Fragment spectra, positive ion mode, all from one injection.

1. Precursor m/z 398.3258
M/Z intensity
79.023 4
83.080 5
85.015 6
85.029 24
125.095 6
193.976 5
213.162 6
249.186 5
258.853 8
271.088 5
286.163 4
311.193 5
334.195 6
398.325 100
Ion formula probably C23H44NO4+. Retention time: 256 s.

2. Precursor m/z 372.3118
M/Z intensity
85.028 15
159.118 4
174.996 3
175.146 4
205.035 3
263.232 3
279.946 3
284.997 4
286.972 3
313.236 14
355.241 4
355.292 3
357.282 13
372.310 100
The ion is C21H42NO4+. A better scan would help confirm this. Retention time: 239 s.

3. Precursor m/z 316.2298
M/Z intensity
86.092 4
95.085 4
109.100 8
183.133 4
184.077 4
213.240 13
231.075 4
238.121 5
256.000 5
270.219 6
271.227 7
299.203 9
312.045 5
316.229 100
Neutral losses: NH3 to 299.203. By mass alone: 95.085 C7H11+. Retention time: 270 s.

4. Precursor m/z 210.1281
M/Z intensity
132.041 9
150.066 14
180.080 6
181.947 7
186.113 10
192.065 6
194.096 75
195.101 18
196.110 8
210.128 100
C15H16N+; most likely C15H15N as [M+H]+. No structure assigned. A better scan would help confirm this. Retention time: 265 s.
Possible structures for C15H15N [M+H]+ (probability): 1,1,2-Trimethyl-1H-benzo[e]indole, CC1=Nc2ccc3ccccc3c2C1(C)C 29%; none of these 71%
Peak assignments: 180.080 C13H10N+ (C2H6 lost); 194.096 C14H12N+ (CH4 lost); 196.110 C14H14N+ (CH2 lost); 210.128 precursor

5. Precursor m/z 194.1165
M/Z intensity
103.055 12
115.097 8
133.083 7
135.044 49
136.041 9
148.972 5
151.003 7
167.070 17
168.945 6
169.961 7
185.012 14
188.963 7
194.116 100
Ion formula probably C11H16NO2+. Retention time: 222 s.

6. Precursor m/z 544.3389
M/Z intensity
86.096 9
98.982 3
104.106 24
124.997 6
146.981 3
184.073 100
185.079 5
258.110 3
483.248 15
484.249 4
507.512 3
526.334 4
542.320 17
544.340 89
Likely the lipid LPC 20:4 (C28H50NO7P, [M+H]+). Retention time: 251 s.
Peak assignments: 86.096 C5H12N+; 104.106 C5H14NO+; 184.073 C5H15NO4P+; 185.079 C9H13O4+; 544.340 precursor

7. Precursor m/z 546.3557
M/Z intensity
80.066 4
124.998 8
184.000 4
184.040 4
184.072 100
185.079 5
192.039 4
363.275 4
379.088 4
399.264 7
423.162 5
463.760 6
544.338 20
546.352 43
C28H53NO7P+; most likely C28H52NO7P as [M+H]+. No structure assigned. Retention time: 262 s.
Peak assignments: 124.998 C2H6O4P+; 184.040 C11H6NO2+; 184.072 C5H15NO4P+; 399.264 C22H40O4P+; 546.352 precursor

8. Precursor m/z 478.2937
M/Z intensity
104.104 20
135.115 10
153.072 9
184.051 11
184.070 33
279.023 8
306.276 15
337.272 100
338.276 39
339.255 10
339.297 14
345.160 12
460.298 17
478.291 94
Ion formula probably C23H45NO7P+. Retention time: 249 s.

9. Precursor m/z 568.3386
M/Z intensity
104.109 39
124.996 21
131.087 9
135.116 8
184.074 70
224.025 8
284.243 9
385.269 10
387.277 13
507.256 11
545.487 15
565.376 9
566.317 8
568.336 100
A weak lead: LPC 22:6, C30H50NO7P, [M+H]+. Retention time: 254 s.

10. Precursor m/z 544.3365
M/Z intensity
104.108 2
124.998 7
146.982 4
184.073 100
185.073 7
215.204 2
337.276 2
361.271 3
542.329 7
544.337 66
C28H51NO7P+; most likely C28H50NO7P as [M+H]+. No structure assigned. A better scan would help confirm this. Retention time: 243 s.
Peak assignments: 124.998 C2H6O4P+; 184.073 C5H15NO4P+; 544.337 precursor

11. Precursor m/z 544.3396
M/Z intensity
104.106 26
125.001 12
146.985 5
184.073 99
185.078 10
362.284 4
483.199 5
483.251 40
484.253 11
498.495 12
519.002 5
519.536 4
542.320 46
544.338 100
A weak lead: LPC 20:4, C28H50NO7P, [M+H]+. Retention time: 250 s.

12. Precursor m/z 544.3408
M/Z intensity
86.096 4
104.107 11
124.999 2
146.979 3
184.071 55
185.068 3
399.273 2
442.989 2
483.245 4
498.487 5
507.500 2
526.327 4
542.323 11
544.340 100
A weak lead: LPC 20:4, C28H50NO7P, [M+H]+. Retention time: 253 s.
Peak assignments: 86.096 C5H12N+; 104.107 C5H14NO+; 184.071 C5H15NO4P+; 526.327 C28H49NO6P+ (H2O lost); 544.340 precursor

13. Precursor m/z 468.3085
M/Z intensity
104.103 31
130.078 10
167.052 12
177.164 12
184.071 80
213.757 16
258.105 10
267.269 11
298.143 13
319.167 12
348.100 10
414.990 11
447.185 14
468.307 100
Ion formula probably C22H47NO7P+. Retention time: 224 s.

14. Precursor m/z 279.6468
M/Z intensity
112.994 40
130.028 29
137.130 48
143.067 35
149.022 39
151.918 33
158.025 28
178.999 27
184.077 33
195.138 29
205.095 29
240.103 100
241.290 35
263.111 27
Unassigned. Retention time: 250 s.

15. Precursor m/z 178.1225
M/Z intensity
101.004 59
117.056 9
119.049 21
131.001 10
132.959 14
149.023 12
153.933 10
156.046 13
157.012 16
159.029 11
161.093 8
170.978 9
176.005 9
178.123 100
Ion formula probably C11H16NO+. Some main peaks are unassigned, so the spectrum may be mixed. Retention time: 256 s.

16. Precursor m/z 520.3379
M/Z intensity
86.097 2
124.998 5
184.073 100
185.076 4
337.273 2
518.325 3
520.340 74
Likely the lipid LPC 18:2 (C26H50NO7P, [M+H]+). Retention time: 244 s.
Peak assignments: 124.998 C2H6O4P+; 184.073 C5H15NO4P+; 520.340 precursor

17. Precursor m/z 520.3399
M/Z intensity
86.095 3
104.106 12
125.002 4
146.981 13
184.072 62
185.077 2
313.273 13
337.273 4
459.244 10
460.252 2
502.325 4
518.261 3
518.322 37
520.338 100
C26H51NO7P+; most likely C26H50NO7P as [M+H]+. No structure assigned. Likely class: Glycerophospholipids. Retention time: 258 s.
Peak assignments: 86.095 C5H12N+; 104.106 C5H14NO+; 184.072 C5H15NO4P+; 313.273 C19H37O3+; 337.273 C21H37O3+; 502.325 C26H49NO6P+ (H2O lost); 520.338 precursor

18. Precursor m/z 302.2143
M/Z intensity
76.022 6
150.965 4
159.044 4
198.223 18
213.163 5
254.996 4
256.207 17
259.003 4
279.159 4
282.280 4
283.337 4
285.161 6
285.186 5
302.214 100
Ion formula probably C16H32NO2S+. Retention time: 240 s.

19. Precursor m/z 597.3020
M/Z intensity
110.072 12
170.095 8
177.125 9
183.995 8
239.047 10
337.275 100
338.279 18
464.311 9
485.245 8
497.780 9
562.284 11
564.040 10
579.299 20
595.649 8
By mass alone: 170.095 C12H12N+. Retention time: 248 s.

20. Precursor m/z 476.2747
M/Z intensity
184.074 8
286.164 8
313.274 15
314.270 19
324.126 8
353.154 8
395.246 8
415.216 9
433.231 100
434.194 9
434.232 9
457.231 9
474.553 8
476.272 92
A weak lead: LPE 16:0, C21H44NO7P, [M+Na]+. Retention time: 265 s.
Peak assignments: 184.074 C12H10NO+; 313.274 C19H37O3+; 433.231 C19H39NaO7P+ (C2H5N lost); 476.272 precursor

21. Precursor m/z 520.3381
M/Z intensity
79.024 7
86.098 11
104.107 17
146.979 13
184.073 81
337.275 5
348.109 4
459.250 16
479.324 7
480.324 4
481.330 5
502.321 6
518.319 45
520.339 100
A weak lead: LPC 18:2, C26H50NO7P, [M+H]+. Retention time: 260 s.
Peak assignments: 104.107 C5H14NO+; 184.073 C5H15NO4P+; 481.330 C24H50O7P+ (C2HN lost); 520.339 precursor

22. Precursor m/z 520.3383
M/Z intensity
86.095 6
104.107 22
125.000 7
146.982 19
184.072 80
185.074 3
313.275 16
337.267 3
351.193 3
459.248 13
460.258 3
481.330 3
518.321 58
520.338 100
C26H51NO7P+; most likely C26H50NO7P as [M+H]+. No structure assigned. Retention time: 257 s.

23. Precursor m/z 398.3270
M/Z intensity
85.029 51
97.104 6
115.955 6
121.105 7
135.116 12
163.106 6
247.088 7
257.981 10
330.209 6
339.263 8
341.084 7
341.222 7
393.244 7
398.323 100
The ion is C23H44NO4+. A better scan would help confirm this. Retention time: 255 s.

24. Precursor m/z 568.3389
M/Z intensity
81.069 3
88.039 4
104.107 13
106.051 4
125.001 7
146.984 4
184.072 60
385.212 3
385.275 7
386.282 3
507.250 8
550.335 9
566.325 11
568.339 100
Likely the lipid LPC 22:6 (C30H50NO7P, [M+H]+). Retention time: 250 s.
Peak assignments: 81.069 C6H9+; 88.039 C3H6NO2+; 104.107 C5H14NO+; 146.984 C4H4O4P+; 184.072 C5H15NO4P+; 385.212 C20H34O5P+; 568.339 precursor

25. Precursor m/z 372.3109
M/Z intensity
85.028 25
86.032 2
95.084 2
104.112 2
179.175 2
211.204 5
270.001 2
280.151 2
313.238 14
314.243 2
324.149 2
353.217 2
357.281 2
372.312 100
Neutral losses: C3H9N to 313.238. Ranked ion formulas (unconfirmed): C21H42NO4+ (score 0.70, explains 45%). Assuming C21H42NO4+: assigned ions: 313.238 C18H33O4+, 211.204 C14H27O+, 95.084 C7H11+, 85.028 C4H5O2+. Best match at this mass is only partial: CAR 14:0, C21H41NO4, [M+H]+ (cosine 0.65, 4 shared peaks). Retention time: 241 s.

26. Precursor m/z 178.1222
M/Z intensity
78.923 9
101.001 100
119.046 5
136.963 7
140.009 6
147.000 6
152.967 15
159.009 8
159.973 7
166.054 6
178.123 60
Ion formula probably C11H16NO+. A better scan would help confirm this. Some main peaks are unassigned, so the spectrum may be mixed. Retention time: 260 s.

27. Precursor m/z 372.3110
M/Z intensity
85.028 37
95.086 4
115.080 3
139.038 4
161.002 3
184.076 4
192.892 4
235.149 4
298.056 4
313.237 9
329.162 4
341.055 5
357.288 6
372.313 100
Neutral losses: C3H9N to 313.237. By mass alone: 85.028 C4H5O2+. Ranked ion formulas (unconfirmed): C21H42NO4+ (score 0.35, explains 35%). Retention time: 242 s.

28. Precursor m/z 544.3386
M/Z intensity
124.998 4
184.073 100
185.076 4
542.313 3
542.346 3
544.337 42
A weak lead: LPC 20:4, C28H50NO7P, [M+H]+. A better scan would help confirm this. Retention time: 244 s.
Peak assignments: 184.073 C5H15NO4P+; 544.337 precursor

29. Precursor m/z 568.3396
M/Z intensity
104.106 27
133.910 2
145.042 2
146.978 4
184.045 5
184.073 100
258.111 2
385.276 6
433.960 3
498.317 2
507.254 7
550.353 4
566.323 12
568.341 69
Likely the lipid LPC 22:6 (C30H50NO7P, [M+H]+). Retention time: 251 s.
Peak assignments: 104.106 C5H14NO+; 184.073 C5H15NO4P+; 568.341 precursor

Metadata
Organism: Mus musculus
Mass spectrometer: maXis
Run details: health: autism spectrum disorder model
Study: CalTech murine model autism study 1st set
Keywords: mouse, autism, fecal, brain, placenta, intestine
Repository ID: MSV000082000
